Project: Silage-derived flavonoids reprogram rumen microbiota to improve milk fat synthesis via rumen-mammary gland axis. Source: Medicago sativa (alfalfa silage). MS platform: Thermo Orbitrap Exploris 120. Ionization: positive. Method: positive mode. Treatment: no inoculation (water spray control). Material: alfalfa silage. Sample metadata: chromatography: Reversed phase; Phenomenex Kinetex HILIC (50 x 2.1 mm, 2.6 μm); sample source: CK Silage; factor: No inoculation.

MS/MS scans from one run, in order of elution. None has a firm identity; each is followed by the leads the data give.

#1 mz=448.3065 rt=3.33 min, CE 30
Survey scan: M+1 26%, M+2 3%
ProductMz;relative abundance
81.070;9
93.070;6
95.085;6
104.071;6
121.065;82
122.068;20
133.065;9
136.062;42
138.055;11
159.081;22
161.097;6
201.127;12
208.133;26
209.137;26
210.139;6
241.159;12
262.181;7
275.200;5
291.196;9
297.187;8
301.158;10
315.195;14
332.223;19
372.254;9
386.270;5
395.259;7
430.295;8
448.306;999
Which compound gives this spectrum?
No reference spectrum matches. Formula: undetermined. Low-mass fragments fit 138.055 C7H8NO2+, 136.062 C5H6N5+, 121.065 C8H9O+, 104.071 C4H10NO2+, 95.085 C7H11+, 93.070 C7H9+, 81.070 C6H9+. Possible markers: 136.062 (protonated adenine).

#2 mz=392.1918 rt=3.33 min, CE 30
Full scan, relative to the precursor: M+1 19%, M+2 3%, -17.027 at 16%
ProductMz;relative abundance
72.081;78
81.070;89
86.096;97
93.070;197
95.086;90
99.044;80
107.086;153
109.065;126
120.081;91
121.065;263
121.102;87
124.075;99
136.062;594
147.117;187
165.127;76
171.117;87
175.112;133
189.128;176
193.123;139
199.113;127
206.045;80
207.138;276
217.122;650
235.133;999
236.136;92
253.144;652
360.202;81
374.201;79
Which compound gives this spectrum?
Ion C17H30NO9+, likely [M+NH4]+ of C17H26O9; structure open. Another ion of the same compound would help confirm this.
Peaks: 81.070 C6H9+; 93.070 C7H9+; 95.086 C7H11+; 99.044 C5H7O2+; 107.086 C8H11+; 109.065 C7H9O+; 121.065 C8H9O+; 121.102 C9H13+; 147.117 C11H15+; 165.127 C11H17O+; 171.117 C13H15+; 175.112 C12H15O+; 189.128 C13H17O+; 193.123 C12H17O2+; 199.113 C14H15O+; 206.045 C10H8NO4+; 207.138 C13H19O2+; 217.122 C14H17O2+; 235.133 C14H19O3+; 253.144 C14H21O4+

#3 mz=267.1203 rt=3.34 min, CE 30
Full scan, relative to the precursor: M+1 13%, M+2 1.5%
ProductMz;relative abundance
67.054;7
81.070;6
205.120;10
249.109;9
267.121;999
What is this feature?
Best ion formula, uncertain: C12H20NaO5+.
Peaks: 67.054 C5H7+; 81.070 C6H9+; 205.120 C11H18NaO2+; 249.109 C12H18NaO4+; 267.121 C12H20NaO5+ precursor
Ranked candidates for C12H20O5 [M+Na]+: Phomolide G, CCCC1CC(O)C(O)C=CC(O)CC(=O)O1 (0.24); something else (0.76)

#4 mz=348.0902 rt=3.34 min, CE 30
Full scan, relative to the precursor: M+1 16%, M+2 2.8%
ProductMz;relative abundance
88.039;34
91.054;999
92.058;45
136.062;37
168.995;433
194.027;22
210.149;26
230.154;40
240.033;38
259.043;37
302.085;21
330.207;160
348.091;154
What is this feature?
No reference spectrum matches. Candidate ion formulas, none certain: C17H18NO5S+ (score 0.48, explains 66%). Low-mass fragments fit 91.054 C7H7+. Possible markers: 91.054 (benzyl or tropylium).

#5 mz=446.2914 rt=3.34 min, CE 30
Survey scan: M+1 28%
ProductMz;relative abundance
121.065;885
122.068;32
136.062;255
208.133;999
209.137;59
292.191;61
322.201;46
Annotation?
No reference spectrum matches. Formula: undetermined. Low-mass fragments fit 136.062 C5H6N5+, 121.065 C8H9O+. Possible markers: 136.062 (protonated adenine).

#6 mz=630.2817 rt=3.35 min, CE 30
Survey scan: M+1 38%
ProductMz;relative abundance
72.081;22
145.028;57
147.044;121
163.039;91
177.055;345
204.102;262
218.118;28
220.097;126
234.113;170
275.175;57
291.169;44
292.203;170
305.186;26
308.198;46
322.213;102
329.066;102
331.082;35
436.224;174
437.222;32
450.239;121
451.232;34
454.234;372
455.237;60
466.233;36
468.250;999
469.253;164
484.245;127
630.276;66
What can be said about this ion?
Tentatively COc1cc(C=CC(=O)NCCCN(CCCCNC(=O)C=Cc2ccc(O)cc2)C(=O)C=Cc2ccc(O)c(O)c2)ccc1O or a related isomer (C35H39N3O8, [M+H]+). Likely class: Cinnamic acids and derivatives.
Peaks: 145.028 C9H5O2+; 147.044 C9H7O2+; 163.039 C9H7O3+; 177.055 C10H9O3+; 204.102 C12H14NO2+; 220.097 C12H14NO3+; 234.113 C13H16NO3+; 275.175 C16H23N2O2+; 292.203 C16H26N3O2+; 308.198 C16H26N3O3+; 322.213 C17H28N3O3+; 329.066 C17H13O7+; 436.224 C25H30N3O4+; 450.239 C26H32N3O4+; 454.234 C25H32N3O5+; 468.250 C26H34N3O5+; 484.245 C26H34N3O6+; 630.276 C35H40N3O8+ precursor
Ranked candidates for C35H39N3O8 [M+H]+: COc1cc(C=CC(=O)NCCCCN(CCCNC(=O)C=Cc2ccc(O)cc2)C(=O)C=Cc2ccc(O)c(O)c2)ccc1O (0.28); COc1cc(C=CC(=O)NCCCN(CCCCNC(=O)C=Cc2ccc(O)cc2)C(=O)C=Cc2ccc(O)c(O)c2)ccc1O (0.27); something else (0.45)

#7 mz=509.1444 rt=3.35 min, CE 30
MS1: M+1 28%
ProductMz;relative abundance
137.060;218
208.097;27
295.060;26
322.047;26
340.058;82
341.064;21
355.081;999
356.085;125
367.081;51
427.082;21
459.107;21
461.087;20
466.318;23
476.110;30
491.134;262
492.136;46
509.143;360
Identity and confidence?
Ion C27H25O10+, likely [M+H]+ of C27H24O10; structure open.
Peaks: 137.060 C8H9O2+; 355.081 C19H15O7+; 367.081 C20H15O7+; 491.134 C27H23O9+; 509.143 C27H25O10+ precursor
Ranked candidates for C27H24O10 [M+H]+: COc1cc(C2c3c(cc(OC)c(O)c3OC)-c3oc4cc(O)cc(O)c4c(=O)c3C2CO)ccc1O (0.14); something else (0.86)

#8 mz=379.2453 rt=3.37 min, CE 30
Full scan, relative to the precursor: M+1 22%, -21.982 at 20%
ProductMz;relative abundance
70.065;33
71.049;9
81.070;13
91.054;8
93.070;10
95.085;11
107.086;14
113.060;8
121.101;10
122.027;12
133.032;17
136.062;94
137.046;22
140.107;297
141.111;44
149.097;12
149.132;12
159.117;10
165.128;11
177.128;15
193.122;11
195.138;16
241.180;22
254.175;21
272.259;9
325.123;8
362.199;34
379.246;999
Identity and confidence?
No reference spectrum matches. Candidate ion formulas, none certain: C18H31N6O3+ (score 0.78, explains 76%). Top candidate: [M+H]+ of C18H30N6O3. Assuming C18H31N6O3+: main product ions: 254.175 C14H24NO3+, 241.180 C14H25O3+, 195.138 C12H19O2+, 177.128 C12H17O+, 149.097 C10H13O+, 140.107 C8H14NO+, 137.046 C5H5N4O+, 136.062 C5H6N5+, 107.086 C8H11+, 81.070 C6H9+, 70.065 C4H8N+.

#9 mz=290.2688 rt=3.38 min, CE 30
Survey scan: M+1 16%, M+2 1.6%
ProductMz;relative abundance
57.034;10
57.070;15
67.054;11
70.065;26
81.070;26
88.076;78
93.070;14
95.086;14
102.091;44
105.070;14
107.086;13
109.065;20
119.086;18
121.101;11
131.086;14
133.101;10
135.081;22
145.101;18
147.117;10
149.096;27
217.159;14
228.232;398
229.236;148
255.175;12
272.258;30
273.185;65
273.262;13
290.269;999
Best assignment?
Tentatively 2-[decyl-[2-(2-hydroxyethoxy)ethyl]amino]ethanol, CCCCCCCCCCN(CCO)CCOCCO or a related isomer (C16H35NO3, [M+H]+).
Peaks: 70.065 C4H8N+; 81.070 C6H9+; 88.076 C4H10NO+; 102.091 C5H12NO+; 109.065 C7H9O+; 119.086 C9H11+; 228.232 C14H30NO+; 272.258 C16H34NO2+; 290.269 C16H36NO3+ precursor
Ranked candidates for C16H35NO3 [M+H]+: 2-[decyl-[2-(2-hydroxyethoxy)ethyl]amino]ethanol, CCCCCCCCCCN(CCO)CCOCCO (0.69); something else (0.31)

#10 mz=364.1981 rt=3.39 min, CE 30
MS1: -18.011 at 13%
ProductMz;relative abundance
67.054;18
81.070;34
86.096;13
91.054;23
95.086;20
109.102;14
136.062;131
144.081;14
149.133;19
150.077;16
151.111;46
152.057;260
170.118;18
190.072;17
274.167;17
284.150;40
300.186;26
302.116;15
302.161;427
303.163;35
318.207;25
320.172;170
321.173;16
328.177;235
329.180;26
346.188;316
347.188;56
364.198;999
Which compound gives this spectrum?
Ion C17H26N5O4+, likely [M+H]+ of C17H25N5O4; structure open.
Peaks: 67.054 C5H7+; 81.070 C6H9+; 91.054 C7H7+; 95.086 C7H11+; 136.062 C5H6N5+; 149.133 C11H17+; 151.111 C10H15O+; 152.057 C5H6N5O+; 170.118 C9H16NO2+; 190.072 C8H8N5O+; 284.150 C15H18N5O+; 302.161 C15H20N5O2+; 320.172 C15H22N5O3+; 328.177 C17H22N5O2+; 346.188 C17H24N5O3+; 364.198 C17H26N5O4+ precursor
Ranked candidates for C17H25N5O4 [M+H]+: O=C(O)CCCCCCCCCCC(=O)Nc1nc2[nH]cnc2c(=O)[nH]1 (in silico) (0.18); something else (0.82)

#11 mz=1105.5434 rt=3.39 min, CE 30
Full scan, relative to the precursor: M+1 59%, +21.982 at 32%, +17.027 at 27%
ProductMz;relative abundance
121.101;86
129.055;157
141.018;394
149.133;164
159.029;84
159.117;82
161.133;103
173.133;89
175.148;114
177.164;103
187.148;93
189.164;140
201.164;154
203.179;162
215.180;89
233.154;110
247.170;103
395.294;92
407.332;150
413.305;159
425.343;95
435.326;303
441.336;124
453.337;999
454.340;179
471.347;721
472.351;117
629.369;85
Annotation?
Tentatively CC1OC(OC2C(OC3C(OC4CCC5(C)C(CCC6(C)C5CC=C5C7CC(C)(C(=O)OC8OC(CO)C(O)C(O)C8O)CC(O)C7(C)CCC56C)C4(C)CO)OC(C(=O)O)C(O)C3O)OCC(O)C2O)C(O)C(O)C1O or a related isomer (C53H84O24, [M+H]+).
Peaks: 121.101 C9H13+; 129.055 C6H9O3+; 141.018 C6H5O4+; 149.133 C11H17+; 159.029 C6H7O5+; 159.117 C12H15+; 161.133 C12H17+; 173.133 C13H17+; 175.148 C13H19+; 177.164 C13H21+; 187.148 C14H19+; 189.164 C14H21+; 201.164 C15H21+; 203.179 C15H23+; 215.180 C16H23+; 233.154 C15H21O2+; 247.170 C16H23O2+; 395.294 C27H39O2+; 407.332 C29H43O+; 413.305 C27H41O3+; 435.326 C30H43O2+; 441.336 C29H45O3+; 453.337 C30H45O3+; 471.347 C30H47O4+; 629.369 C36H53O9+

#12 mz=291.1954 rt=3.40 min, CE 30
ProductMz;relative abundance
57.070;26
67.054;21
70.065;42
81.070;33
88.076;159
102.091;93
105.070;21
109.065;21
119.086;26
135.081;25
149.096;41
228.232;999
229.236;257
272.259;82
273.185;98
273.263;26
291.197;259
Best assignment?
Best ion formula, uncertain: C18H27O3+. The spectrum may be mixed.

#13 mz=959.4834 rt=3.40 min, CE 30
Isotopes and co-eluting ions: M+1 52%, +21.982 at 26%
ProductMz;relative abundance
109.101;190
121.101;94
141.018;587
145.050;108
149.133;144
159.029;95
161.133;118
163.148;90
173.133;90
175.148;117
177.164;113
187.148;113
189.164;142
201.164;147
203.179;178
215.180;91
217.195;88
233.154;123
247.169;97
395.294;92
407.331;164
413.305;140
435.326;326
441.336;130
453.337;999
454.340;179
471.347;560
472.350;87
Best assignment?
Tentatively CC1(C)CCC2(C(=O)OC3OC(CO)C(O)C(O)C3O)CCC3(C)C(=CCC4C5(C)CC(O)C(OC6OC(C(=O)O)C(O)C(OC7OCC(O)C(O)C7O)C6O)C(C)(CO)C5CCC43C)C2C1 or a related isomer (C47H74O20, [M+H]+).
Peaks: 109.101 C8H13+; 121.101 C9H13+; 141.018 C6H5O4+; 145.050 C6H9O4+; 149.133 C11H17+; 159.029 C6H7O5+; 161.133 C12H17+; 163.148 C12H19+; 173.133 C13H17+; 175.148 C13H19+; 177.164 C13H21+; 187.148 C14H19+; 189.164 C14H21+; 201.164 C15H21+; 203.179 C15H23+; 215.180 C16H23+; 217.195 C16H25+; 233.154 C15H21O2+; 247.169 C16H23O2+; 395.294 C27H39O2+; 407.331 C29H43O+; 413.305 C27H41O3+; 435.326 C30H43O2+; 441.336 C29H45O3+; 453.337 C30H45O3+; 471.347 C30H47O4+
Ranked candidates for C47H74O20 [M+H]+: CC1(C)CCC2(C(=O)OC3OC(CO)C(O)C(O)C3O)CCC3(C)C(=CCC4C5(C)CC(O)C(OC6OC(C(=O)O)C(O)C(OC7OCC(O)C(O)C7O)C6O)C(C)(CO)C5CCC43C)C2C1 (0.10); something else (0.90)

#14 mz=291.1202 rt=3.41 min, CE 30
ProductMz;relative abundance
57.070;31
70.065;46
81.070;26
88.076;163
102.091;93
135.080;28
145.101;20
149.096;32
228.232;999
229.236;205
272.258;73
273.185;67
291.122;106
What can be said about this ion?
Best ion formula, uncertain: C14H20NaO5+. A better scan would help confirm this. The spectrum may be mixed.

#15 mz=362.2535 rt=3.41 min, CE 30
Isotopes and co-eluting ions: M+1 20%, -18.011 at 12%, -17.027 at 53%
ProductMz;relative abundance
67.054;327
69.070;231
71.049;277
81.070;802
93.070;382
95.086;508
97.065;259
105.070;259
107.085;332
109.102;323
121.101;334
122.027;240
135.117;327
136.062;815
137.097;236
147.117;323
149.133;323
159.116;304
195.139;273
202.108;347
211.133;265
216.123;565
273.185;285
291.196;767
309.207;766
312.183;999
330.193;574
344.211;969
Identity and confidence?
Composition C18H36NO6+; not identified further.
Peaks: 67.054 C5H7+; 69.070 C5H9+; 71.049 C4H7O+; 81.070 C6H9+; 93.070 C7H9+; 95.086 C7H11+; 97.065 C6H9O+; 105.070 C8H9+; 107.085 C8H11+; 109.102 C8H13+; 121.101 C9H13+; 135.117 C10H15+; 137.097 C9H13O+; 147.117 C11H15+; 149.133 C11H17+; 159.116 C12H15+; 202.108 C9H16NO4+; 216.123 C10H18NO4+; 273.185 C18H25O2+; 291.196 C18H27O3+; 309.207 C18H29O4+

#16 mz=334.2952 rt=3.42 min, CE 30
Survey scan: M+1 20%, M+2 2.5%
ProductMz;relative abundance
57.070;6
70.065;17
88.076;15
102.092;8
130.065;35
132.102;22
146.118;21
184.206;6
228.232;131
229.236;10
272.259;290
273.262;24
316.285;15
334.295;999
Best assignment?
[M+H]+ of C18H39NO4; probably 2-[2-[decyl-[2-(2-hydroxyethoxy)ethyl]amino]ethoxy]ethanol, CCCCCCCCCCN(CCOCCO)CCOCCO or a near isomer. Likely class: Organonitrogen compounds.
Peaks: 70.065 C4H8N+; 88.076 C4H10NO+; 132.102 C6H14NO2+; 146.118 C7H16NO2+; 228.232 C14H30NO+; 272.259 C16H34NO2+; 316.285 C18H38NO3+; 334.295 C18H40NO4+ precursor
Ranked candidates for C18H39NO4 [M+H]+: 2-[2-[decyl-[2-(2-hydroxyethoxy)ethyl]amino]ethoxy]ethanol, CCCCCCCCCCN(CCOCCO)CCOCCO (0.73); something else (0.27)

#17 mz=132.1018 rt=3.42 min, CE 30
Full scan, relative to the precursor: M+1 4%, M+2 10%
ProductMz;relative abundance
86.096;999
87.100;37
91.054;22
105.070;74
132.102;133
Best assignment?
Tentatively Leucine, CC(C)CC(N)C(=O)O or a related isomer (C6H13NO2, [M+H]+).
Peaks: 86.096 C5H12N+; 132.102 C6H14NO2+ precursor
Ranked candidates for C6H13NO2 [M+H]+: Leucine, CC(C)CC(N)C(=O)O (0.62); Isoleucine, CCC(C)C(N)C(=O)O (0.05); something else (0.33)

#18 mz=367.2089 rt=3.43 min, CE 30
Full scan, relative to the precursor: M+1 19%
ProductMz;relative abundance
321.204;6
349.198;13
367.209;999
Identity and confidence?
Composition C18H32NaO6+; not identified further. A better scan would help confirm this.
Peaks: 321.204 C17H30NaO4+; 349.198 C18H30NaO5+; 367.209 C18H32NaO6+ precursor
Ranked candidates for C18H32O6 [M+Na]+: 10,11-dihydroxy-9,12-dioxooctadecanoic acid, CCCCCCC(=O)C(O)C(O)C(=O)CCCCCCCC(=O)O (0.22); delta14-9-PhytoF, CCC(O)C=CC(O)C1CC(O)C(CCCCCCCC(=O)O)O1 (0.04); something else (0.74)

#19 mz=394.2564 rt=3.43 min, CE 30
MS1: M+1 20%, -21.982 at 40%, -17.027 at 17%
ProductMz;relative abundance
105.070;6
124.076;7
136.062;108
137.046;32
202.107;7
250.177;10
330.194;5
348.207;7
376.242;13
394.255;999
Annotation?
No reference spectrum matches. Formula: undetermined. Low-mass fragments fit 137.046 C5H5N4O+, 136.062 C5H6N5+, 124.076 C7H10NO+, 105.070 C8H9+. Possible markers: 136.062 (protonated adenine).
